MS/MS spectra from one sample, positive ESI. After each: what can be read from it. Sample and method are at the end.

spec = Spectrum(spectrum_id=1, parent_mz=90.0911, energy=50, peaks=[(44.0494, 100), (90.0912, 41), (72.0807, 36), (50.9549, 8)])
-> Precursor loses H2O to 72.0807, C2H6O to 44.0494. Likely formula C4H11NO ([M+H]+, ion C4H12NO+). (p = 0.90) The spectrum may be mixed. Eluted at 11.9 min.
Ranked candidates for C4H11NO [M+H]+: Dimethylethanolamine, CN(C)CCO: 0.41; 2-(ethylamino)ethanol, CCNCCO: 0.07; not listed: 0.52

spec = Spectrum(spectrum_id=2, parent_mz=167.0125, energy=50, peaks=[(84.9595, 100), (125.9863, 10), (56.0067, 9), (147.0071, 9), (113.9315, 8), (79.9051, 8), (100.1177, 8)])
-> Likely inorganic or metal-containing ion. (p = 0.65). Eluted at 11.9 min.

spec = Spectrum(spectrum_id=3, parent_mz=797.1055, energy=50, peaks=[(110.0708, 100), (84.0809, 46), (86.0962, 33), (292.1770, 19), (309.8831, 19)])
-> Fragments with one fitting formula: 110.0708 C5H8N3+, 86.0962 C5H12N+, 84.0809 C5H10N+. The spectrum may be mixed. Eluted at 11.9 min.

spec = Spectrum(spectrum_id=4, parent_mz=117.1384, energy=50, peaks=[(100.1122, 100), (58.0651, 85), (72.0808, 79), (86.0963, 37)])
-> Precursor loses NH3 to 100.1122, CH5N to 86.0963, C2H7N to 72.0808, C3H9N to 58.0651. Likely formula C6H16N2 ([M+H]+, ion C6H17N2+). Class: Organonitrogen compounds. (p = 0.73). Eluted at 11.9 min.

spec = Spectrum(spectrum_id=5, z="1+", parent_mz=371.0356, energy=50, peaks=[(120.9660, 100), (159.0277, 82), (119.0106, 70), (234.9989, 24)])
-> Likely Inosine-5'-monophosphate, O=c1nc[nH]c2c1ncn2C1OC(COP(=O)(O)O)C(O)C1O (C10H13N4O8P, [M+Na]+). Class: Purine nucleotides. (p = 0.74). Eluted at 11.9 min.
Ranked candidates for C10H13N4O8P [M+Na]+: Inosine-5'-monophosphate, O=c1nc[nH]c2c1ncn2C1OC(COP(=O)(O)O)C(O)C1O: 0.74; not listed: 0.26

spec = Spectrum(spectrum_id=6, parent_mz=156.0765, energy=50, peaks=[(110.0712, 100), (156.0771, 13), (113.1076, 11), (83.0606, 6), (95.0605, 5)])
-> Precursor loses CH2O2 to 110.0712. Tentatively histidine, NC(Cc1c[nH]cn1)C(=O)O or a related isomer (C6H9N3O2, [M+H]+). Class: Carboxylic acids and derivatives. (p = 0.56). Eluted at 11.9 min.
Ranked candidates for C6H9N3O2 [M+H]+: histidine, NC(Cc1c[nH]cn1)C(=O)O: 0.47; not listed: 0.53

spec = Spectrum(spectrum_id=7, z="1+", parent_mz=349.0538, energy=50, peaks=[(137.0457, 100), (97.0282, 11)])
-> Likely Inosine-5'-monophosphate, O=c1nc[nH]c2c1ncn2C1OC(COP(=O)(O)O)C(O)C1O (C10H13N4O8P, [M+H]+). Class: Purine nucleotides. (p = 0.88). Eluted at 11.9 min.
Ranked candidates for C10H13N4O8P [M+H]+: Inosine-5'-monophosphate, O=c1nc[nH]c2c1ncn2C1OC(COP(=O)(O)O)C(O)C1O: 0.88; not listed: 0.12

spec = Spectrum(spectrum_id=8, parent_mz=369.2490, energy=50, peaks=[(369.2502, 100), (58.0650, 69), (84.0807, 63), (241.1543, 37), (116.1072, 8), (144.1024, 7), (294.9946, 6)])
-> Ion formula probably C18H33N4O4+. (p = 0.77). Eluted at 11.9 min.

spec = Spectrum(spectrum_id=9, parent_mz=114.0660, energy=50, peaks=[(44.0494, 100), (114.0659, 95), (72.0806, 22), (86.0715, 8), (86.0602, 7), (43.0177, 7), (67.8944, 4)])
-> Likely Creatinine, CN1CC(=O)NC1=N (C4H7N3O, [M+H]+). Class: Carboxylic acids and derivatives. (p = 0.87). Eluted at 11.9 min.
Ranked candidates for C4H7N3O [M+H]+: Creatinine, CN1CC(=O)NC1=N: 0.87; not listed: 0.13

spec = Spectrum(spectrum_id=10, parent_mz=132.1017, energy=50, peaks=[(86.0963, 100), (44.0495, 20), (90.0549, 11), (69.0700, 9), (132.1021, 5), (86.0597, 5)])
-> Precursor loses C3H6 to 90.0549, CH2O2 to 86.0963. [M+H]+ of C6H13NO2; probably Leucine, CC(C)CC(N)C(=O)O or a near isomer. Class: Carboxylic acids and derivatives. (p = 0.82). Eluted at 11.9 min.
Ranked candidates for C6H13NO2 [M+H]+: Leucine, CC(C)CC(N)C(=O)O: 0.82; not listed: 0.18

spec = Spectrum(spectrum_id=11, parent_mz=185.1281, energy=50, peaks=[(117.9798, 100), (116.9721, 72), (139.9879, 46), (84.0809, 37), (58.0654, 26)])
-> Ion formula probably C9H17N2O2+. Much of the strong signal is not assigned to this ion. The spectrum may be mixed. Eluted at 11.9 min.

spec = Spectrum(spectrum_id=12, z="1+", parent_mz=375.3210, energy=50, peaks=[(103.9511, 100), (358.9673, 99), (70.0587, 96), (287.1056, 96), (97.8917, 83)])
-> Ion formula probably C20H43N2O4+. A better scan would help confirm this. Much of the strong signal is not assigned to this ion. Eluted at 11.9 min.

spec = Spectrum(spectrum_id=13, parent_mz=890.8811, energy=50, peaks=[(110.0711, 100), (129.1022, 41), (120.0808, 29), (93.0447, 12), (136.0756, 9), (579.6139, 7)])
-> Fragments with one fitting formula: 129.1022 C6H13N2O+, 120.0808 C8H10N+, 110.0711 C5H8N3+. The spectrum may be mixed. Eluted at 11.9 min.

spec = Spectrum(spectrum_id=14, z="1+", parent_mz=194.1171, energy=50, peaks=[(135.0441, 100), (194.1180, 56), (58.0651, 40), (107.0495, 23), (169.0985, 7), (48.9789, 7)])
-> Precursor loses C3H9N to 135.0441. Fragments with one fitting formula: 58.0651 C3H8N+. Eluted at 11.9 min.

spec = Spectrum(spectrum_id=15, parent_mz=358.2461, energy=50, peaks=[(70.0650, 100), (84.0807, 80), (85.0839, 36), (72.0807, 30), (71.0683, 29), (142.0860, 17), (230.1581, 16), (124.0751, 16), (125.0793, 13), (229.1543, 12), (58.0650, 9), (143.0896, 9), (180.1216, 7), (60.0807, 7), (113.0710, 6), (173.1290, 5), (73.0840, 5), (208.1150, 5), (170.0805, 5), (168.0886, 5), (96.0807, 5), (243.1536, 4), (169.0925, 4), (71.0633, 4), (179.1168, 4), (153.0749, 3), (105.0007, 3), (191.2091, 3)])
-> Fragments with one fitting formula: 84.0807 C5H10N+, 72.0807 C4H10N+, 70.0650 C4H8N+. The spectrum may be mixed. Eluted at 11.9 min.

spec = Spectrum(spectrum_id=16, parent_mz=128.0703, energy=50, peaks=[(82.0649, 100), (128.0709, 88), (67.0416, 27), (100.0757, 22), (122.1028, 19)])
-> Precursor loses CO to 100.0757, CH2O2 to 82.0649. Likely formula C6H9NO2 ([M+H]+, ion C6H10NO2+). Class: Carboxylic acids and derivatives. (p = 0.79). Eluted at 12.0 min.
Ranked candidates for C6H9NO2 [M+H]+: Baikiain, O=C(O)C1CC=CCN1: 0.07; 7-methyl-2-oxa-5-azabicyclo[2.2.1]heptan-3-one, CC1C2CNC1C(=O)O2: 0.04; not listed: 0.89

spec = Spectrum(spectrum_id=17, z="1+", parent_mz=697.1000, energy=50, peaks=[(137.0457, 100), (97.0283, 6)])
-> Tentatively Inosine-5'-monophosphate, O=c1nc[nH]c2c1ncn2C1OC(COP(=O)(O)O)C(O)C1O or a related isomer (C10H13N4O8P, [2M+H]+). This ion alone may not settle the call. (p = 0.60). Eluted at 12.0 min.

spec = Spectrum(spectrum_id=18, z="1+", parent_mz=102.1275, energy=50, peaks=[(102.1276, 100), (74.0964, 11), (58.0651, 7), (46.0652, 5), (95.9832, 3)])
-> Precursor loses C2H4 to 74.0964, C4H8 to 46.0652. Likely Triethylamine, CCN(CC)CC (C6H15N, [M+H]+). Class: Organonitrogen compounds. (p = 0.71). Eluted at 12.0 min.
Ranked candidates for C6H15N [M+H]+: Triethylamine, CCN(CC)CC: 0.71; not listed: 0.29

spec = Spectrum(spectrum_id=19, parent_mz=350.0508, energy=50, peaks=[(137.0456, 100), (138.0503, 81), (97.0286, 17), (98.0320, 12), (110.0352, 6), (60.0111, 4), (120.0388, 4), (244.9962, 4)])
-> Fragments with one fitting formula: 137.0456 C5H5N4O+, 110.0352 C4H4N3O+, 97.0286 C5H5O2+. The spectrum may be mixed. Eluted at 12.0 min.

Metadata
Source: Homo sapiens (uninfected)
Acquired on: Thermo Orbitrap Exploris 240
Sample metadata: health: uninfected; time: 12 h; treatment: vehicle (DMSO); material: red blood cells; chromatography: HILIC; Atlantis Premier BEH Z-HILIC (100 x 2.1mm, 1.7um)
Data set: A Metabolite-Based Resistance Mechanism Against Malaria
